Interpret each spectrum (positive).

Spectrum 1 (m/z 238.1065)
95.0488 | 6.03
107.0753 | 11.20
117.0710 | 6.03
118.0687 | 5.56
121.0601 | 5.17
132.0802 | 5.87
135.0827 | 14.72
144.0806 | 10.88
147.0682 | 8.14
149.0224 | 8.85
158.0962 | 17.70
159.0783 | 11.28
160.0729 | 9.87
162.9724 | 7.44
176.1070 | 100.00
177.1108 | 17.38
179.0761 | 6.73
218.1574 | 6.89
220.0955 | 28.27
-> Ion formula probably C12H16NO4+. Estimated probability 0.80. Observed at 2.7 min.
Peak formulas, by exact mass: 220.0955 C12H14NO3+ (loss of H2O) | 176.1070 C11H14NO+ (loss of CH2O3) | 158.0962 C11H12N+ (loss of CH4O4) | 149.0224 C8H5O3+ (loss of C4H11NO) | 144.0806 C10H10N+ (loss of C2H6O4) | 132.0802 C9H10N+ (loss of C3H6O4) | 95.0488 C6H7O+ (loss of C6H9NO3)

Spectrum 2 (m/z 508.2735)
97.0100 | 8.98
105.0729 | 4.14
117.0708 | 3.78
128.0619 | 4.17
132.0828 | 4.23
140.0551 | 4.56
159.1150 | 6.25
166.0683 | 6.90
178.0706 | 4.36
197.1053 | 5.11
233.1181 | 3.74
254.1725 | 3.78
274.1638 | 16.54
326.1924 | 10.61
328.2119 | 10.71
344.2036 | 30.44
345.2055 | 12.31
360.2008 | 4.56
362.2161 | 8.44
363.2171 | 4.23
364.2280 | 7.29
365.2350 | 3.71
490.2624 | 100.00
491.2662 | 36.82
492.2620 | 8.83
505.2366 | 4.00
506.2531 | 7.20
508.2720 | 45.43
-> Ion formula probably C27H42NO6S+. This scan alone may not settle the call. Estimated probability 0.75. Observed at 2.9 min.
Peak formulas, by exact mass: 508.2720 C27H42NO6S+ precursor | 490.2624 C27H40NO5S+ (loss of H2O) | 363.2171 C21H31O5+ (loss of C6H11NOS) | 362.2161 C21H32NO2S+ (loss of C6H10O4) | 360.2008 C21H30NO2S+ (loss of C6H12O4) | 344.2036 C21H30NOS+ (loss of C6H12O5) | 328.2119 C17H30NO5+ (loss of C10H12OS) | 326.1924 C21H28NS+ (loss of C6H14O6) | 178.0706 C6H12NO5+ | 166.0683 C9H12NS+ | 140.0551 C3H10NO5+ | 105.0729 C5H13S+ | 97.0100 C5H5S+

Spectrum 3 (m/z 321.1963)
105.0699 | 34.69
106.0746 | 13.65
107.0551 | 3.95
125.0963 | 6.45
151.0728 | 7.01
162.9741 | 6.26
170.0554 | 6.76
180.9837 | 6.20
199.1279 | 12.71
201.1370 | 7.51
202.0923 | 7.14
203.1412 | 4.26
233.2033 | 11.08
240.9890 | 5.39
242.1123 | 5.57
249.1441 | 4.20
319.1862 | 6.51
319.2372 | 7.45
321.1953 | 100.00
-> Ion formula probably C21H25N2O+. Observed at 2.9 min.

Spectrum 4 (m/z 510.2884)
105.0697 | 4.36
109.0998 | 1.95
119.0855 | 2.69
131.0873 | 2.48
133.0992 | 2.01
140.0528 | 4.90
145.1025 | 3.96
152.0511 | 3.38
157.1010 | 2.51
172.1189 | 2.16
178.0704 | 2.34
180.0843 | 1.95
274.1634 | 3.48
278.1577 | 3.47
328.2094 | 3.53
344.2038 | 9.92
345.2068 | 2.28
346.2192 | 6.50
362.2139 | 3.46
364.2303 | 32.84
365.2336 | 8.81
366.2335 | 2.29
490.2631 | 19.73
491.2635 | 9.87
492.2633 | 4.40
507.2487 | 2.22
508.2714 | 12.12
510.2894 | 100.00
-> Precursor loses C6H10O4 to 364.2303. Low-mass fragments fit 157.1010 C12H13+, 119.0855 C9H11+, 105.0697 C8H9+. Ranked ion formulas (unconfirmed): C27H44NO6S+ (score 0.40, explains 82%). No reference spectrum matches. Observed at 2.9 min.

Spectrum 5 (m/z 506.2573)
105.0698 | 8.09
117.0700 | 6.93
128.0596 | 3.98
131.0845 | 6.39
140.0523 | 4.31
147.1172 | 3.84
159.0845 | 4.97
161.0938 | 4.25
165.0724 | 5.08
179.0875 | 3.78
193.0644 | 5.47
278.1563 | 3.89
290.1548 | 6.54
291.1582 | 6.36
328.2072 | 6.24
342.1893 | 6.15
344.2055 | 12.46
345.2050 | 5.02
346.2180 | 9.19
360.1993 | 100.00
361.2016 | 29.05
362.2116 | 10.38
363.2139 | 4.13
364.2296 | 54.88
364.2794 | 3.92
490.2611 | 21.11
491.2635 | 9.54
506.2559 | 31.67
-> Precursor loses C6H10O4 to 360.1993, C6H10O5 to 344.2055. Low-mass fragments fit 117.0700 C9H9+, 105.0698 C8H9+. Ranked ion formulas (unconfirmed): C27H40NO6S+ (score 0.26, explains 96%). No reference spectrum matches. Observed at 3.0 min.

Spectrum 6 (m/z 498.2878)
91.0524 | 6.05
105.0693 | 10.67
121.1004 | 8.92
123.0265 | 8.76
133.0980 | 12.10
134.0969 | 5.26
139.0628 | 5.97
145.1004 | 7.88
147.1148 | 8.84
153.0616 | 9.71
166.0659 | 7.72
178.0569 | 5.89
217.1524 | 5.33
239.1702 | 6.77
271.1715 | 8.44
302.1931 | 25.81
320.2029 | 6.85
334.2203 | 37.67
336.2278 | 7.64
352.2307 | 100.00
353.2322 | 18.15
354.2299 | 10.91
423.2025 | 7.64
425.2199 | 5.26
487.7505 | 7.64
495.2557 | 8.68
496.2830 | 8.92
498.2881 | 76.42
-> Precursor loses C6H10O4 to 352.2307. Low-mass fragments fit 145.1004 C11H13+, 134.0969 C9H12N+, 121.1004 C9H13+, 105.0693 C8H9+. No confident formula. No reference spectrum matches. Observed at 3.0 min.

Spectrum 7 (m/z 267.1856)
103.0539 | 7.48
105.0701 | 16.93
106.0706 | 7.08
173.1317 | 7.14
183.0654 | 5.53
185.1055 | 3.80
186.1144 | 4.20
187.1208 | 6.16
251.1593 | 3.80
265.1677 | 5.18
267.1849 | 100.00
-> Ion C18H23N2+, likely [M+H]+ of C18H22N2; structure open. Estimated probability 0.88. Observed at 3.0 min.
Peak formulas, by exact mass: 267.1849 C18H23N2+ precursor | 186.1144 C12H14N2+• | 173.1317 C13H17+ (loss of C5H6N2) | 105.0701 C8H9+ (loss of C10H14N2) | 103.0539 C8H7+ (loss of C10H16N2)

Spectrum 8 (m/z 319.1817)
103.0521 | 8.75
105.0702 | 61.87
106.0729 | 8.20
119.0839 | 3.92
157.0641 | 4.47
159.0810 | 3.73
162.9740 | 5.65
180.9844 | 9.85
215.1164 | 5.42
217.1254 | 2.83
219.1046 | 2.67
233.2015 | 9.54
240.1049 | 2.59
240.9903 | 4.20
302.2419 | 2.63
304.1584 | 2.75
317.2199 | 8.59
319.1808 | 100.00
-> Ion C21H23N2O+, likely [M+H]+ of C21H22N2O; structure open. This scan alone may not settle the call. Estimated probability 0.76. Observed at 3.0 min.
Peak formulas, by exact mass: 319.1808 C21H23N2O+ precursor | 215.1164 C13H15N2O+ (loss of C8H8) | 159.0810 C11H11O+ (loss of C10H12N2) | 157.0641 C11H9O+ (loss of C10H14N2) | 105.0702 C8H9+

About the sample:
Sample origin: Cyanobacteria
Acquired on: maXis
Study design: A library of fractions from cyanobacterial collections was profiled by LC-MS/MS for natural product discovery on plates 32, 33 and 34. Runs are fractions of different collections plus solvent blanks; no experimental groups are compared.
Project: Cyanobacteria Plate 32 33 34
Repository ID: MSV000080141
